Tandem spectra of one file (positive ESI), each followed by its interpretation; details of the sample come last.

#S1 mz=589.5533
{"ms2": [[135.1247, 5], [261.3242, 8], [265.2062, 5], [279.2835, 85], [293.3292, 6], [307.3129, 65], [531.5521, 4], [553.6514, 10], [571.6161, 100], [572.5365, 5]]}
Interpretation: The ion is C39H73O3+. This scan alone may not settle the call. Much of the strong signal is not assigned to this ion. Retention 61.1 min.

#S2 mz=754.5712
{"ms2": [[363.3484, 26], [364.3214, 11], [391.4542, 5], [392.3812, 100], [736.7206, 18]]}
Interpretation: The ion is C43H81NO7P+. This scan alone may not settle the call. Much of the strong signal is not assigned to this ion. Retention 61.1 min.

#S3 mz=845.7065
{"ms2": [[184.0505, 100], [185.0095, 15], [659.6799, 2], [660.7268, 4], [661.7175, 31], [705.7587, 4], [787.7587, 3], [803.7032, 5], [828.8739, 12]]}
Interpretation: Tentative composition C48H98N2O7P+. This scan alone may not settle the call. Retention 61.2 min.

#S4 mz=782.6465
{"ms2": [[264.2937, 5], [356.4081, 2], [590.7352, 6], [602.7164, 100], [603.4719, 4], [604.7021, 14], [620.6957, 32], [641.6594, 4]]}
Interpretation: The ion is C46H88NO8+. This scan alone may not settle the call. Much of the strong signal is not assigned to this ion. Retention 61.4 min.

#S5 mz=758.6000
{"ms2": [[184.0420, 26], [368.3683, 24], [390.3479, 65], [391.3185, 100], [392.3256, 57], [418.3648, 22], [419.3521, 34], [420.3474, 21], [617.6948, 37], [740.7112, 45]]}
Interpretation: Tentative composition C43H85NO7P+. This scan alone may not settle the call. Retention 61.4 min.

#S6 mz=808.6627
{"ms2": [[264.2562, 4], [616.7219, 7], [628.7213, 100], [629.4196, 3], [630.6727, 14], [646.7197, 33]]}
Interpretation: The ion is C48H90NO8+. This scan alone may not settle the call. Much of the strong signal is not assigned to this ion. Retention 61.5 min.

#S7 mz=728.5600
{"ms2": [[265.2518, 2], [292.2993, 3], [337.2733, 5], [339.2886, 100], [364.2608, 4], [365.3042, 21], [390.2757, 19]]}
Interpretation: Tentative composition C41H79NO7P+. Confidence 0.64. Retention 61.5 min.
Peak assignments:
390.2757 C20H41NO4P+
365.3042 C23H41O3+
339.2886 C21H39O3+
337.2733 C21H37O3+

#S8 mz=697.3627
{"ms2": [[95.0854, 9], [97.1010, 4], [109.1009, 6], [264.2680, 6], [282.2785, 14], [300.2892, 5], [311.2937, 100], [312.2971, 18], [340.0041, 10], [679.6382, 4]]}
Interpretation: Small ions: 109.1009 C8H13+, 95.0854 C7H11+. Retention 61.5 min.

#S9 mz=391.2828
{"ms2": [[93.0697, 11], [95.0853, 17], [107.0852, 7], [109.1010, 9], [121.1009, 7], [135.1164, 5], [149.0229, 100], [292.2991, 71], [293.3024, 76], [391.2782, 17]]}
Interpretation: Tentative composition C24H39O4+. This scan alone may not settle the call. Retention 61.7 min.

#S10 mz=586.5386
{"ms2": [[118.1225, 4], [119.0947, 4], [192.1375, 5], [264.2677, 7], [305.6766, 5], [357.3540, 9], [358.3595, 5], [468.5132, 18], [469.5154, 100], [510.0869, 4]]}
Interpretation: Tentative composition C35H72NO5+. Retention 61.8 min.

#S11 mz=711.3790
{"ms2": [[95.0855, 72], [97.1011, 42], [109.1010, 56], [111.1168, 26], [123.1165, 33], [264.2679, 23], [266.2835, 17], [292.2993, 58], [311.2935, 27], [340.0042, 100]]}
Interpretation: Small ions: 123.1165 C9H15+, 111.1168 C8H15+, 109.1010 C8H13+, 97.1011 C7H13+, 95.0855 C7H11+. Retention 61.8 min.

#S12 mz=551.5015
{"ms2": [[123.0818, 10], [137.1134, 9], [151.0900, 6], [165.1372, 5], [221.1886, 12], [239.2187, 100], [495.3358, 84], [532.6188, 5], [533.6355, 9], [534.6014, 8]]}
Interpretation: The ion is C35H67O4+. This scan alone may not settle the call. Retention 61.8 min.

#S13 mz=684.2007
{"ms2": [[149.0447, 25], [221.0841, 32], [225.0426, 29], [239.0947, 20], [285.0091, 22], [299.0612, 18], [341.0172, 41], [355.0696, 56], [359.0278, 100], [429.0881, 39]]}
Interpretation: Likely siloxane background ion. Confidence 0.95. Retention 61.9 min.

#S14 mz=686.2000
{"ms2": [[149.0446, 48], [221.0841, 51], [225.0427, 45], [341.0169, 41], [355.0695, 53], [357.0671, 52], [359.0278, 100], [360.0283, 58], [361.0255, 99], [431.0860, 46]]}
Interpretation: Likely siloxane background ion. Confidence 0.95. Retention 61.9 min.

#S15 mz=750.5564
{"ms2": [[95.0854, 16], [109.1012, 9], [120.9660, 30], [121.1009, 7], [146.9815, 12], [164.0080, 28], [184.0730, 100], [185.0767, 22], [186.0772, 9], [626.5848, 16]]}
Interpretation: Small ions: 121.1009 C9H13+, 109.1012 C8H13+, 95.0854 C7H11+. Retention 61.9 min.

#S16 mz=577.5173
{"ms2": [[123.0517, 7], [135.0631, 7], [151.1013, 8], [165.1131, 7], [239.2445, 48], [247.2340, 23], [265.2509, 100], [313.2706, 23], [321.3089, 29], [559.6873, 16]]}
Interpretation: Tentative composition C37H69O4+. Retention 62.0 min.

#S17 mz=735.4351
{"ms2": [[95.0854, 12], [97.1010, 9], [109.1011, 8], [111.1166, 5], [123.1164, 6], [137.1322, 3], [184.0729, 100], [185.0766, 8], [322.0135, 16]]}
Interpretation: Small ions: 123.1164 C9H15+, 109.1011 C8H13+, 97.1010 C7H13+, 95.0854 C7H11+. Retention 62.0 min.

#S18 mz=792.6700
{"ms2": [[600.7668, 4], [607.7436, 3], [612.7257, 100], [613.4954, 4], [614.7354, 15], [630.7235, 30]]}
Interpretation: The ion is C48H90NO7+. This scan alone may not settle the call. Much of the strong signal is not assigned to this ion. Retention 62.1 min.

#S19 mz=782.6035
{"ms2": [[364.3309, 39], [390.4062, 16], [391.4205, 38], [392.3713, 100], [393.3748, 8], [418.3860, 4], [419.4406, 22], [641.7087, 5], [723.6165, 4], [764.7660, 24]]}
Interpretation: Tentative composition C45H85NO7P+. Much of the strong signal is not assigned to this ion. Retention 62.4 min.

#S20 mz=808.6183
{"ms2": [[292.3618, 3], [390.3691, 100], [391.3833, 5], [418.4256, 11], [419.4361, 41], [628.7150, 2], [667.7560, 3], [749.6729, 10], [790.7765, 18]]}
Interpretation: Tentative composition C47H87NO7P+. This scan alone may not settle the call. Retention 62.5 min.

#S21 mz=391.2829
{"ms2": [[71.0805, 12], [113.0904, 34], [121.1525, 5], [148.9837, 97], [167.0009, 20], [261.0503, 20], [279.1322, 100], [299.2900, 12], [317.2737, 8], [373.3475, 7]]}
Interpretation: The ion is C24H39O4+. This scan alone may not settle the call. Much of the strong signal is not assigned to this ion. Retention 62.7 min.

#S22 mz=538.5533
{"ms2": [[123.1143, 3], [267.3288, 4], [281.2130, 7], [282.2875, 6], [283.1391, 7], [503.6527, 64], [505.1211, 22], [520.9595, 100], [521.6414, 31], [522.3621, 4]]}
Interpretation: Tentative composition C35H72NO2+. This scan alone may not settle the call. Much of the strong signal is not assigned to this ion. Retention 63.0 min.

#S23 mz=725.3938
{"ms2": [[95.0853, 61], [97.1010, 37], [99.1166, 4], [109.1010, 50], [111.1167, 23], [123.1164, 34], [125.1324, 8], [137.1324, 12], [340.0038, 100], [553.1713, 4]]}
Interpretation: Small ions: 137.1324 C10H17+, 125.1324 C9H17+, 123.1164 C9H15+, 111.1167 C8H15+, 109.1010 C8H13+, 97.1010 C7H13+, 95.0853 C7H11+. Retention 63.0 min.

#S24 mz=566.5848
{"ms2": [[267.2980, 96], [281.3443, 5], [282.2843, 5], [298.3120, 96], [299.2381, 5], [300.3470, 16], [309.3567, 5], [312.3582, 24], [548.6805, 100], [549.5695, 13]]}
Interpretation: The ion is C37H76NO2+. This scan alone may not settle the call. Much of the strong signal is not assigned to this ion. Retention 63.4 min.

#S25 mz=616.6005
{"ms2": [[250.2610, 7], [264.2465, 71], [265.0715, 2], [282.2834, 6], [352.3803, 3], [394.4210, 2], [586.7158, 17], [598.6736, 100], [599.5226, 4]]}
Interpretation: The ion is C41H78NO2+. This scan alone may not settle the call. Much of the strong signal is not assigned to this ion. Retention 63.5 min.

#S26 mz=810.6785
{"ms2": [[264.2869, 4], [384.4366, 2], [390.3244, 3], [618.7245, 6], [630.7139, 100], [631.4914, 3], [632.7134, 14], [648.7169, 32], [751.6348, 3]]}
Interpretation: The ion is C48H92NO8+. This scan alone may not settle the call. Much of the strong signal is not assigned to this ion. Retention 63.6 min.

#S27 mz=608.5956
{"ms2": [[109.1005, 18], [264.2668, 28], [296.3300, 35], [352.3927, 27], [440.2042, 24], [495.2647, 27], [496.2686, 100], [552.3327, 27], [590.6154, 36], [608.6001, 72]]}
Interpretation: The ion is C39H78NO3+. Retention 63.6 min.

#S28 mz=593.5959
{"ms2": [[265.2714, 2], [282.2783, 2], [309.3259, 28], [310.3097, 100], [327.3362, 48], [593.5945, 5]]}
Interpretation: [M+H]+ of C38H76N2O2; probably CCCCCCCCCCCCCCCCCC(=O)NCCNC(=O)CCCCCCCCCCCCCCCCC or a near isomer. Class: Fatty Acyls. Confidence 0.75. Retention 63.6 min.
Ranked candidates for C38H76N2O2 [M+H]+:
0.75 CCCCCCCCCCCCCCCCCC(=O)NCCNC(=O)CCCCCCCCCCCCCCCCC
0.25 something else
Peak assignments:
593.5945 C38H77N2O2+ precursor
327.3362 C20H43N2O+
310.3097 C20H40NO+
309.3259 C20H41N2+

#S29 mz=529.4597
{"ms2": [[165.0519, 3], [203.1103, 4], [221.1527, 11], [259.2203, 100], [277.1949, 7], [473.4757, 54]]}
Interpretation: The ion is C35H61O3+. This scan alone may not settle the call. Much of the strong signal is not assigned to this ion. Retention 63.9 min.

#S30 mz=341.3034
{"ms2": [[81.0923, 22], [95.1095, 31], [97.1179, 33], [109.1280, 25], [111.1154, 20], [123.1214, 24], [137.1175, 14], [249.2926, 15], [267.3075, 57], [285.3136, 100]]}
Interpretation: Tentative composition C21H41O3+. Much of the strong signal is not assigned to this ion. Retention 64.0 min.

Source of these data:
Sample origin: Homo sapiens
MS platform: LTQ Orbitrap Velos
Method: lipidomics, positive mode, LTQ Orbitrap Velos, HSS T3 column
Treatment: mock infection
Material: primary human airway epithelial cells
Time: 48 h
Extract: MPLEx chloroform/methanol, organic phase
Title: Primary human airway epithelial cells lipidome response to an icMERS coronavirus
